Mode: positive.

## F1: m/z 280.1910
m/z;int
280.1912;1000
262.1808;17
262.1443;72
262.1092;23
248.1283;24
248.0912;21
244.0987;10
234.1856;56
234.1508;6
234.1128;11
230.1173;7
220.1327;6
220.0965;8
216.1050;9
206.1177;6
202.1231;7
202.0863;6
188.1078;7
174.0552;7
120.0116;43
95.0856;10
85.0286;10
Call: Precursor loses H2O to 262.1808, CH2O2 to 234.1856. The ion is C16H26NO3+. A better scan would help confirm this. Retention time: 3.7 min.

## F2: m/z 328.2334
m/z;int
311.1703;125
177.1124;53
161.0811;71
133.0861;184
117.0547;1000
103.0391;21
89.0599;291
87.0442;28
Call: Tentative composition C14H34NO7+. Retention time: 3.7 min.

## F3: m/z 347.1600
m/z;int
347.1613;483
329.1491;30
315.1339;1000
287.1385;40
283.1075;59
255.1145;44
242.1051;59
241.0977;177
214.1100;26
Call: Precursor loses CH4O to 315.1339. Fragments: 315.1339 C17H19N2O4+, 283.1075 C16H15N2O3+, 241.0977 C14H13N2O2+. [M+H]+ of C18H22N2O5; a weak lead is COc1cc(-c2nc3c(n2O)C(=O)CC(C)(C)C3)cc(OC)c1OC or something close to it. Retention time: 3.7 min.

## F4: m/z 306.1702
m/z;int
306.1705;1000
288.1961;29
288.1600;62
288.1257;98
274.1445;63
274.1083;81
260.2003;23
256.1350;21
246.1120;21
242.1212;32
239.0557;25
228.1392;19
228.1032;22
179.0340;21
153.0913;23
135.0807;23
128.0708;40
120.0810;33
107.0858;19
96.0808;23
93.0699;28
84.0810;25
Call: Precursor loses H2O to 288.1600, CH4O to 274.1445. C17H24NO4+; most likely C17H23NO4 as [M+H]+. No structure assigned. Retention time: 3.7 min.

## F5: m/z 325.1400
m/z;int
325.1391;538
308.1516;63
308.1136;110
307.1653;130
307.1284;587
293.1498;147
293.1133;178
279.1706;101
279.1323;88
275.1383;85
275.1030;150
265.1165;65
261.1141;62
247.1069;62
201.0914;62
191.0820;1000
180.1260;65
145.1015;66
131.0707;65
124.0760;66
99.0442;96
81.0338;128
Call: Precursor loses NH3 to 308.1136, H2O to 307.1284, CH4O to 293.1133. Assigned ions: 307.1284 C15H19N2O5+, 191.0820 C10H11N2O2+. Likely Quinoxalinedione + 2Methyl +, Cc1cc2[nH]c(=O)c(=O)n(CC(O)C(O)C(O)CO)c2cc1C or a close isomer (C15H20N2O6, [M+H]+). Retention time: 3.7 min.
Ranked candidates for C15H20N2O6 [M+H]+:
Quinoxalinedione + 2Methyl +, Cc1cc2[nH]c(=O)c(=O)n(CC(O)C(O)C(O)CO)c2cc1C (0.26)
something else (0.74)

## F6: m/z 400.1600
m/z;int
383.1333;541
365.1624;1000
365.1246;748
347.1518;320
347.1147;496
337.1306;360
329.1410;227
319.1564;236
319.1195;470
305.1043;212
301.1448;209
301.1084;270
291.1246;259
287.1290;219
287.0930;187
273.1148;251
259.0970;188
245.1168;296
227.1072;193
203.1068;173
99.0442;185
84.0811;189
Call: Precursor loses NH3 to 383.1333. Fragment formulas: 383.1333 C18H23O9+, 365.1246 C18H21O8+, 245.1168 C15H17O3+. C18H26NO9+; most likely C18H22O9 as [M+NH4]+. No structure assigned. Retention time: 3.7 min.

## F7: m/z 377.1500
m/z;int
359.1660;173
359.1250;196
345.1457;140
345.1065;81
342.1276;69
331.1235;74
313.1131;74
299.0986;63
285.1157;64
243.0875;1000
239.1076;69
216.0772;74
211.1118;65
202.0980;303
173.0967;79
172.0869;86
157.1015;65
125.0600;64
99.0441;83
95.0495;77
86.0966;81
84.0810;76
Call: Small ions: 172.0869 C10H10N3+, 99.0441 C5H7O2+, 86.0966 C5H12N+. No formula scored well. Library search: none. Retention time: 3.8 min.

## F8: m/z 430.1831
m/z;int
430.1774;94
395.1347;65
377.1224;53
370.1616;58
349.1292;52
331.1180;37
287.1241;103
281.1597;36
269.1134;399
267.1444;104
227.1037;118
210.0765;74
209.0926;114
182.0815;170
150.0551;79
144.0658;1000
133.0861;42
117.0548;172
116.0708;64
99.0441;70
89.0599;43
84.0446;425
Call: Precursor loses C8H13NO5 to 227.1037. Peaks explained: 269.1134 C12H17N2O5+, 144.0658 C6H10NO3+, 84.0446 C4H6NO+. Tentative composition C18H28N3O9+. Retention time: 3.8 min.

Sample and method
Source given for the study: environmental samples
Instrument: Q Exactive
Study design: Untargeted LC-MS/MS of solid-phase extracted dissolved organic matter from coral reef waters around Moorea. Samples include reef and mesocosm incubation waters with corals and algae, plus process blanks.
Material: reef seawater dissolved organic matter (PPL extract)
Setting: coral reef, Moorea
Extract: solid-phase extraction (PPL)
Data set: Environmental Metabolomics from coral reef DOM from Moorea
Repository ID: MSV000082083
